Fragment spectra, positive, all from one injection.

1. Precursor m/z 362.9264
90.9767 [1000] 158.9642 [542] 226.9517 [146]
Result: Reads as salt cluster ion (C5H5O10Na6+). RT = 743 s

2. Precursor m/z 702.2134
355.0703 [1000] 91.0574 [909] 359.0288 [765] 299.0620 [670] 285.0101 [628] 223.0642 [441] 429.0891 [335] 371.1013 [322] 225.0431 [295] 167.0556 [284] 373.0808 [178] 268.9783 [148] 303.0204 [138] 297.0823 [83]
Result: Reads as siloxane background ion. RT = 719 s

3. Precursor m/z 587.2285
587.2295 [1000] [C35H31N4O5+ precursor] 511.2127 [137] [C33H27N4O2+ loss of C2H4O3] 85.0762 [112] [C4H9N2+] 455.2244 [85] [C31H27N4+] 543.2373 [81] 483.2183 [77] 527.2087 [63] [C33H27N4O3+ loss of C2H4O2] 481.2065 [42] 456.2290 [40] 465.2092 [35] 265.1236 [34] [C18H17O2+] 500.2197 [34] 109.0644 [31] [C7H9O+] 133.0660 [26]
Result: Tentative composition C35H31N4O5+. This scan alone may not settle the call. RT = 688 s.
Structure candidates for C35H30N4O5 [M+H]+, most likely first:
  C=CC1=C(C)c2cc3[nH]c(c(C=CC(=O)O)c3C)c3c4nc(cc5[nH]c(cc1n2)c(C)c5C=C)C(C)=C4C(=O)C3C(=O)OC 27%
  something else 73%

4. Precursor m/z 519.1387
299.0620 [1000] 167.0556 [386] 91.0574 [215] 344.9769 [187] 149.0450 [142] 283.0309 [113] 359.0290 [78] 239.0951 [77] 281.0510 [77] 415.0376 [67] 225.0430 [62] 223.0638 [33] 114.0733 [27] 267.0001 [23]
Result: Reads as siloxane background ion. RT = 722 s

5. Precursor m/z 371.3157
147.0652 [1000] [C6H11O4+] 129.0547 [758] [C6H9O3+] 101.0598 [587] [C5H9O2+] 111.0441 [458] [C6H7O2+] 83.0493 [68] [C5H7O+]
Result: [M+H]+ of C22H42O4, probably Di(2-ethylhexyl) adipate, CCCCC(CC)COC(=O)CCCCC(=O)OCC(CC)CCCC. Class: Fatty Acyls. RT = 714 s.
Structure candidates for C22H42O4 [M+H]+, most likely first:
  Di(2-ethylhexyl) adipate, CCCCC(CC)COC(=O)CCCCC(=O)OCC(CC)CCCC 71%
  bis(2,2,4-trimethylpentyl) hexanedioate, CC(C)CC(C)(C)COC(=O)CCCCC(=O)OCC(C)(C)CC(C)C 5%
  Dioctyl adipate, CCCCCCCCOC(=O)CCCCC(=O)OCCCCCCCC 4%
  something else 20%

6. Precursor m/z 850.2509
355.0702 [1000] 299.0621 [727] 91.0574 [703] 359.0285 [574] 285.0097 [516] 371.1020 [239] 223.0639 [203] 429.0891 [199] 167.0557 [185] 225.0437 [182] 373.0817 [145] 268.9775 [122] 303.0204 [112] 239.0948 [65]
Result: Reads as siloxane background ion. RT = 695 s

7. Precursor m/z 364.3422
89.0598 [1000] 151.0966 [780] [C6H15O4+] 133.0860 [276] 347.3164 [161] [C20H43O4+ loss of NH3] 82.0653 [135] 85.1014 [123] [C6H13+] 107.0703 [84] [C4H11O3+] 97.1012 [49] [C7H13+] 100.0760 [47] 149.0236 [27] 130.0864 [24]
Result: Tentatively 2-[2-(2-tetradecoxyethoxy)ethoxy]ethanol, CCCCCCCCCCCCCCOCCOCCOCCO or a related isomer (C20H42O4, [M+NH4]+). Class: Organooxygen compounds. RT = 684 s.
Structure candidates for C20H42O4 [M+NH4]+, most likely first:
  2-[2-(2-tetradecoxyethoxy)ethoxy]ethanol, CCCCCCCCCCCCCCOCCOCCOCCO 61%
  something else 39%

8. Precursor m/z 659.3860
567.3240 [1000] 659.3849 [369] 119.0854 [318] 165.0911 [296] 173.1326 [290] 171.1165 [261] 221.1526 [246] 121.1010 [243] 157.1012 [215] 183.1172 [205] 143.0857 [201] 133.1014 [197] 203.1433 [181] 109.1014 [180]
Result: Candidate ion formulas, none certain: C41H56O5P+, score 0.21. Fragments with one fitting formula: 173.1326 C13H17+, 171.1165 C13H15+, 157.1012 C12H13+, 143.0857 C11H11+, 133.1014 C10H13+, 121.1010 C9H13+, 119.0854 C9H11+, 109.1014 C8H13+. RT = 760 s

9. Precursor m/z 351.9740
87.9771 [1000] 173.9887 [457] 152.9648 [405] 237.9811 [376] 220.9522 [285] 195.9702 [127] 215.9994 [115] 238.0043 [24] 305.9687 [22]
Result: Reads as inorganic or metal-containing ion. RT = 763 s

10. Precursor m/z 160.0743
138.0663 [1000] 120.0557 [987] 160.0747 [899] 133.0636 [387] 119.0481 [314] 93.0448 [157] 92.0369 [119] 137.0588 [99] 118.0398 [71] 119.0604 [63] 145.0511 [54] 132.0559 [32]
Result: Losses from the precursor: HCN to 133.0636. Fragments with one fitting formula: 145.0511 C7H5N4+, 120.0557 C6H6N3+, 119.0604 C7H7N2+, 118.0398 C6H4N3+, 93.0448 C5H5N2+. RT = 690 s

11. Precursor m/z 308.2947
95.0856 [1000] [C7H11+] 81.0701 [888] [C6H9+] 109.1012 [576] [C8H13+] 291.2684 [561] [C20H35O+ loss of NH3] 83.0857 [559] [C6H11+] 97.1012 [449] [C7H13+] 273.2578 [431] [C20H33+ loss of H2O + NH3] 121.1012 [339] [C9H13+] 133.1013 [311] [C10H13+] 123.1168 [278] [C9H15+] 308.2955 [266] [C20H38NO+ precursor] 135.1168 [246] [C10H15+] 93.0699 [228] [C7H9+] 147.1169 [221] [C11H15+]
Result: A weak lead: FA 20:2 amide, C20H37NO, [M+H]+. RT = 700 s

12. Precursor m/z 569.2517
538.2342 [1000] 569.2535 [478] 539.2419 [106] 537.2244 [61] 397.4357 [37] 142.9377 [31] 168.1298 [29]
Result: Candidate ion formulas, none certain: C33H38NaO7+, score 0.32. Losses from the precursor: CH2O to 539.2419. RT = 722 s

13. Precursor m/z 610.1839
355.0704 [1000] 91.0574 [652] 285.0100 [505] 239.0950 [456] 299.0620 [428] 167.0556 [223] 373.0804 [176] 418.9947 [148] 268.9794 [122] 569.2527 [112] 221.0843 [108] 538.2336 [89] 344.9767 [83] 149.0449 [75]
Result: Reads as siloxane background ion. RT = 721 s

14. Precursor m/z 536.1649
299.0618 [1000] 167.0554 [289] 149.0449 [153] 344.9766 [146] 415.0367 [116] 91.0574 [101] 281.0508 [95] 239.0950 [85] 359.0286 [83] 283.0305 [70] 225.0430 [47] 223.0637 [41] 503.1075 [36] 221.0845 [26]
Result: Reads as siloxane background ion. RT = 721 s

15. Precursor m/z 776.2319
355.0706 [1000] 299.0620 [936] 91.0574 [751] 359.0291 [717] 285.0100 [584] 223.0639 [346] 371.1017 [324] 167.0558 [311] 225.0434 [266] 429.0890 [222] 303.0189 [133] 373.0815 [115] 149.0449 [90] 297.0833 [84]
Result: Reads as siloxane background ion. RT = 758 s

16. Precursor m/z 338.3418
338.3420 [1000] [C22H44NO+ precursor] 83.0857 [783] [C6H11+] 97.1012 [708] [C7H13+] 95.0856 [507] [C7H11+] 321.3152 [431] [C22H41O+ loss of NH3] 81.0701 [405] [C6H9+] 303.3048 [387] [C22H39+ loss of H2O + NH3] 121.1012 [365] [C9H13+] 135.1168 [359] [C10H15+] 109.1013 [338] [C8H13+] 111.1170 [292] [C8H15+] 149.1326 [265] [C11H17+] 114.0915 [227] [C6H12NO+] 100.0757 [215] [C5H10NO+]
Result: Likely formula C22H43NO ([M+H]+, ion C22H44NO+). Class: Fatty Acyls. RT = 747 s

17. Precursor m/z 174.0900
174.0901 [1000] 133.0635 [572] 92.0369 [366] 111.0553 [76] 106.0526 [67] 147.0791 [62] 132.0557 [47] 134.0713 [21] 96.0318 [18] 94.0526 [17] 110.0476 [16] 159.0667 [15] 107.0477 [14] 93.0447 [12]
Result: Losses from the precursor: HCN to 147.0791. Fragments with one fitting formula: 132.0557 C7H6N3+. RT = 719 s

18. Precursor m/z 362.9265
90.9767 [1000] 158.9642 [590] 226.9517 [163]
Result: Reads as salt cluster ion (C5H5O10Na6+). RT = 765 s

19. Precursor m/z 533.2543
533.2549 [1000] [C33H33N4O3+ precursor] 515.2443 [730] [C33H31N4O2+ loss of H2O] 500.2207 [110] [C32H28N4O2+•] 505.2610 [49] [C32H33N4O2+ loss of CO] 487.2524 [33] 471.2533 [30] [C32H31N4+ loss of CH2O3] 485.1968 [22] 486.2043 [21] 518.2300 [19] 471.1816 [18] 456.2325 [16]
Result: Likely formula C33H32N4O3 ([M+H]+, ion C33H33N4O3+). Class: Tetrapyrroles and derivatives. RT = 685 s

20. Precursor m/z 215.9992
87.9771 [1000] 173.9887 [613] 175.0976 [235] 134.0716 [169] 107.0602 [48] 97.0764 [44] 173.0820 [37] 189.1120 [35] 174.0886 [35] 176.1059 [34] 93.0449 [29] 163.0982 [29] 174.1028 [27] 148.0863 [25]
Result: Losses from the precursor: C2H2O to 173.9887. RT = 757 s

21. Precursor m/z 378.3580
89.0598 [1000] 151.0967 [808] [C6H15O4+] 133.0859 [275] 85.1013 [174] [C6H13+] 361.3316 [122] [C21H45O4+ loss of NH3] 97.0647 [76] [C6H9O+] 149.0236 [63] 107.0706 [60] [C4H11O3+] 100.0683 [57] 159.0111 [56] 108.9879 [55] 278.8632 [54]
Result: Tentatively 2-[2-(2-pentadecoxyethoxy)ethoxy]ethanol, CCCCCCCCCCCCCCCOCCOCCOCCO or a related isomer (C21H44O4, [M+NH4]+). Class: Organooxygen compounds. RT = 698 s.
Structure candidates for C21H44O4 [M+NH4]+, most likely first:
  2-[2-(2-pentadecoxyethoxy)ethoxy]ethanol, CCCCCCCCCCCCCCCOCCOCCOCCO 65%
  something else 35%

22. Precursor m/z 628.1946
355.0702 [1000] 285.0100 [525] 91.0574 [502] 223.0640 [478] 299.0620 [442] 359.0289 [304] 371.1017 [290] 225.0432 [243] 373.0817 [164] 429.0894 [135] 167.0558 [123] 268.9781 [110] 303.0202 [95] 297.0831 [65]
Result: Reads as siloxane background ion. RT = 693 s

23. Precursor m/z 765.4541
765.4535 [1000] [C43H66NaO10+ precursor] 489.2478 [264] 517.2762 [134] [C27H42NaO8+] 738.7748 [65] 133.1012 [63] [C10H13+] 590.8067 [59] 190.2291 [54] 134.1659 [52] 152.0403 [52]
Result: Tentative composition C43H66NaO10+. RT = 688 s

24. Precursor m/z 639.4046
149.0961 [1000] [C10H13O+] 215.1432 [405] [C15H19O+] 121.1015 [146] [C9H13+] 281.1909 [130] [C20H25O+] 223.1123 [119] [C16H15O+] 185.0963 [93] [C13H13O+] 639.4053 [92] [C42H55O5+ precursor] 119.0857 [72] [C9H11+] 105.0699 [72] [C8H9+] 203.1431 [70] [C14H19O+] 221.1539 [70] [C14H21O2+] 345.2226 [67] [C25H29O+] 255.1743 [63] [C18H23O+] 165.0913 [56] [C10H13O2+]
Result: Tentative composition C42H55O5+. RT = 732 s

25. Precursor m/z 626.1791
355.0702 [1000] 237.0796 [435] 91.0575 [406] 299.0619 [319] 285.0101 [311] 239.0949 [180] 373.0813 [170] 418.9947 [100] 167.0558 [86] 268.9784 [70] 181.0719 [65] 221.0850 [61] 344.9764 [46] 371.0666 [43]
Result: Reads as siloxane background ion. RT = 734 s

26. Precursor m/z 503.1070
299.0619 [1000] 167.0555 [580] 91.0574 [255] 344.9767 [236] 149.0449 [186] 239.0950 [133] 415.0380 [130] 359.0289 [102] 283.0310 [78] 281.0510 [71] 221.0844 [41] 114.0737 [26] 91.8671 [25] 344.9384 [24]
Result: Reads as siloxane background ion. RT = 722 s

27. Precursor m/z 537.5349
282.2794 [1000] [C18H36NO+] 281.2955 [267] [C18H37N2+] 299.3060 [186] [C18H39N2O+] 537.5372 [62] [C34H69N2O2+ precursor]
Result: [M+H]+ of C34H68N2O2; probably N-[2-(hexadecanoylamino)ethyl]hexadecanamide, CCCCCCCCCCCCCCCC(=O)NCCNC(=O)CCCCCCCCCCCCCCC or a near isomer. Class: Fatty Acyls. RT = 686 s.
Structure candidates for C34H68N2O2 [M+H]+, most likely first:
  N-[2-(hexadecanoylamino)ethyl]hexadecanamide, CCCCCCCCCCCCCCCC(=O)NCCNC(=O)CCCCCCCCCCCCCCC 73%
  2-hexyl-N-[2-(2-hexyldecanoylamino)ethyl]decanamide, CCCCCCCCC(CCCCCC)C(=O)NCCNC(=O)C(CCCCCC)CCCCCCCC 4%
  something else 23%

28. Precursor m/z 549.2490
549.2492 [1000] [C33H33N4O4+ precursor] 477.2654 [396] [C31H33N4O+ loss of C2O3] 505.2601 [192] [C32H33N4O2+ loss of CO2] 503.2436 [148] [C32H31N4O2+ loss of CH2O2] 504.2503 [73] 448.2252 [45] 531.2420 [44] 91.8699 [35] 256.2640 [31] 385.2925 [26] 421.2414 [25] 493.2269 [24] 281.7062 [20] 380.2797 [19]
Result: Tentatively C=Cc1c(C)c2cc3nc4c5c6nc(cc7[nH]c(cc1[nH]2)c(C)c7CC)C(C)=C6C(=O)OC5(O)C(=O)CCC4C3C or a related isomer (C33H32N4O4, [M+H]+). Class: Tetrapyrroles and derivatives. RT = 688 s.
Structure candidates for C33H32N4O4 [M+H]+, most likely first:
  C=Cc1c(C)c2cc3nc4c5c6nc(cc7[nH]c(cc1[nH]2)c(C)c7CC)C(C)=C6C(=O)OC5(O)C(=O)CCC4C3C 35%
  C=CC1=C(C)c2cc3[nH]c(c4c5[nH]c(cc6nc(cc1n2)C(C)=C6CC)c(C)c5C(=O)OC4=O)C(CCC=O)C3C (in silico) 4%
  something else 61%

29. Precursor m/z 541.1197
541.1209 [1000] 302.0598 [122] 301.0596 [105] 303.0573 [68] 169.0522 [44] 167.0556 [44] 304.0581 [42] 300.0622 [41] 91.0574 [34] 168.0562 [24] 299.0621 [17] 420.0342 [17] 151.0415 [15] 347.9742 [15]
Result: Unknown. RT = 721 s

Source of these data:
Source given for the study: environmental samples
Instrument: Q Exactive
This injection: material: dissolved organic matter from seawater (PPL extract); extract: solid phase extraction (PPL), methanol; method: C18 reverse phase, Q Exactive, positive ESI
Project: Lab ETNP 2017 and 2018
Repository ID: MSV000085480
